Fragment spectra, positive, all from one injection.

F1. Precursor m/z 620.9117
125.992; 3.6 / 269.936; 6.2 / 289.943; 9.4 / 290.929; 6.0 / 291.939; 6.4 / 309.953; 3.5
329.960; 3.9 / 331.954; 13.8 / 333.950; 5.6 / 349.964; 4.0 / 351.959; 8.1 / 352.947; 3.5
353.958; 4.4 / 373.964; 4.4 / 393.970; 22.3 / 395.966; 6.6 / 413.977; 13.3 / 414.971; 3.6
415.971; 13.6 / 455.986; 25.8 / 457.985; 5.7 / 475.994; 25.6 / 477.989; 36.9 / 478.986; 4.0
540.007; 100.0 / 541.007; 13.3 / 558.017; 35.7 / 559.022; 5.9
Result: Reads as inorganic or metal-containing ion. (p = 0.80). RT = 138 s

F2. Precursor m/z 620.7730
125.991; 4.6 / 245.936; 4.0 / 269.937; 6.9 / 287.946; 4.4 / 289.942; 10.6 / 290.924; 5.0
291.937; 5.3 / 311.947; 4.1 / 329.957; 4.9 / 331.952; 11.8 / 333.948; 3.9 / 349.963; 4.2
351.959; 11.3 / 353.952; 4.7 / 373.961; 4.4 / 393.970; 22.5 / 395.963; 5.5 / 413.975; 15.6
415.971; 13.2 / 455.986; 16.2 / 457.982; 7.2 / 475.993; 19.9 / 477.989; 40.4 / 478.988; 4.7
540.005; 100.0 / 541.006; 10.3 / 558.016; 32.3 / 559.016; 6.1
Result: Reads as inorganic or metal-containing ion. (p = 0.80). RT = 142 s

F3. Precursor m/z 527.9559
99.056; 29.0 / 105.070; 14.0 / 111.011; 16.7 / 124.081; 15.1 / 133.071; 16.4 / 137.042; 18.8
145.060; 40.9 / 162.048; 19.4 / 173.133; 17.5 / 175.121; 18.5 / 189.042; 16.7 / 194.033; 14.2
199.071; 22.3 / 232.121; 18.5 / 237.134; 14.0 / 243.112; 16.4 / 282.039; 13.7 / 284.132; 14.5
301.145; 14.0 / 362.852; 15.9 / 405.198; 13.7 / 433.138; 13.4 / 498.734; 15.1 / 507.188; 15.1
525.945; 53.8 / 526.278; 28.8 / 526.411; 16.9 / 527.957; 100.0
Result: Fragments with one fitting formula: 173.133 C13H17+, 105.070 C8H9+, 99.056 C4H7N2O+. RT = 215 s

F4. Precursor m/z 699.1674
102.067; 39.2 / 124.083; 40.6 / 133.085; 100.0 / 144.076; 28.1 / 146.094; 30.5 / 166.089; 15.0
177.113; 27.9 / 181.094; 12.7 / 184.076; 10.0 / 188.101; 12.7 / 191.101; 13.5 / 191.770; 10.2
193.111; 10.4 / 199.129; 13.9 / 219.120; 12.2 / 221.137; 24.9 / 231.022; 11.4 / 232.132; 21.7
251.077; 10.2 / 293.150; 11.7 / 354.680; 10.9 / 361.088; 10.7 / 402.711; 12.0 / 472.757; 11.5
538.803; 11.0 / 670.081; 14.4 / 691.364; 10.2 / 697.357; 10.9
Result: Best ion formula, uncertain: C34H31N6O7S2+. (p = 0.56). RT = 244 s.
Candidates for C34H30N6O7S2 [M+H]+, with the chance of each: CCC(C1=C(O)CC(CC)(c2cccc(NS(=O)(=O)c3ccc(C#N)cn3)c2)OC1=O)c1cccc(NS(=O)(=O)c2ccc(C#N)cn2)c1: 23%; CCC(c1cccc(NS(=O)(=O)c2ccc(C#N)cn2)c1)C1C(=O)CC(CC)(c2cccc(NS(=O)(=O)c3ccc(C#N)cn3)c2)OC1=O: 13%; none of these: 64%
Peak assignments: m/z 144.076 C5H10N3O2+; m/z 166.089 C6H16NO2S+; m/z 193.111 C6H17N4OS+; m/z 199.129 C7H15N6O+; m/z 232.132 C14H18NO2+

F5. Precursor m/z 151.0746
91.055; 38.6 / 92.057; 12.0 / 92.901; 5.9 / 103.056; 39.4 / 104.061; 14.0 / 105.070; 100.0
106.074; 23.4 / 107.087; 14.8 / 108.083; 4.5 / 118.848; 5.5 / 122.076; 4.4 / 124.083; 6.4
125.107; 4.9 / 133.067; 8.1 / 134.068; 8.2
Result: Neutral losses: CH2O2 to 105.070. Fragments with one fitting formula: 105.070 C8H9+, 91.055 C7H7+. Often a marker: 91.055 (benzyl or tropylium); isomers are possible. RT = 250 s

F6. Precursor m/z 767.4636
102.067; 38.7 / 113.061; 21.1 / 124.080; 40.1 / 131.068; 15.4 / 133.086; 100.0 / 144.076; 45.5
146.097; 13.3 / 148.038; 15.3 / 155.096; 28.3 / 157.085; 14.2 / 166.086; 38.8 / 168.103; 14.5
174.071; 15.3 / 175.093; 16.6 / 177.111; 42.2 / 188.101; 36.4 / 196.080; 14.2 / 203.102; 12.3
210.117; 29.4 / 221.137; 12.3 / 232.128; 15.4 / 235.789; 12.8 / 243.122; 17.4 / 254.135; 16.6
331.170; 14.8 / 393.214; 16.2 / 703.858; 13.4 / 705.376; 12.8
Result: [M+H]+ of C34H70O18; best candidate, uncertain: HO-PEG17-OH, OCCOCCOCCOCCOCCOCCOCCOCCOCCOCCOCCOCCOCCOCCOCCOCCOCCO. Much of the strong signal is not assigned to this ion. RT = 260 s

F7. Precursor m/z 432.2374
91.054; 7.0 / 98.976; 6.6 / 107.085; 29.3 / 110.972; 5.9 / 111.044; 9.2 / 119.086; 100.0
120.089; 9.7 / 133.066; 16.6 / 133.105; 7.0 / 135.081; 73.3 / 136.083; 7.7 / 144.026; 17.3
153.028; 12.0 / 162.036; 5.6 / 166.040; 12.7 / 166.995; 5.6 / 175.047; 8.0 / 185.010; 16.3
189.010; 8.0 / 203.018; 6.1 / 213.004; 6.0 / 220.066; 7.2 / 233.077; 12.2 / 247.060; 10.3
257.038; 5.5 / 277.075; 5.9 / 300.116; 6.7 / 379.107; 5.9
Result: Best ion formula, uncertain: C24H34NO6+. (p = 0.86). RT = 355 s.
Peak assignments: m/z 91.054 C7H7+; m/z 107.085 C8H11+; m/z 111.044 C6H7O2+; m/z 119.086 C9H11+; m/z 133.066 C9H9O+; m/z 135.081 C9H11O+; m/z 247.060 C13H11O5+

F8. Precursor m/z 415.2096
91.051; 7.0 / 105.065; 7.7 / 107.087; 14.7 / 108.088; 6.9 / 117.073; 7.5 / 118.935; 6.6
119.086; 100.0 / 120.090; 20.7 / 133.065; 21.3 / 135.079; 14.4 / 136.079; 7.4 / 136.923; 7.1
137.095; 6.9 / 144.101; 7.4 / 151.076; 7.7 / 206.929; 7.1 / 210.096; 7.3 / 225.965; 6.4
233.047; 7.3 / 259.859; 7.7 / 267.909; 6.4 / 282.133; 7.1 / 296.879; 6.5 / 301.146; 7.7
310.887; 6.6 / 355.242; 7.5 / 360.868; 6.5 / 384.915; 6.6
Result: Ion C24H31O6+, likely [M+H]+ of C24H30O6; structure open. (p = 0.76). RT = 371 s.
Candidates for C24H30O6 [M+H]+, with the chance of each: Dimethyldibenzylidene sorbitol, Cc1ccc(C2OC3COC(c4ccc(C)c(C)c4)OC3C(C(O)CO)O2)cc1C: 10%; CCc1ccc(C2OC3COC(c4ccc(CC)cc4)OC3C(C(O)CO)O2)cc1: 6%; none of these: 84%
Peak assignments: m/z 119.086 C9H11+; m/z 133.065 C9H9O+; m/z 135.079 C9H11O+; m/z 137.095 C9H13O+; m/z 151.076 C9H11O2+

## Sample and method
Sample origin: Homo sapiens
MS platform: maXis
Run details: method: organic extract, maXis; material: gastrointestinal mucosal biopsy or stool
Study: Human dataset
Repository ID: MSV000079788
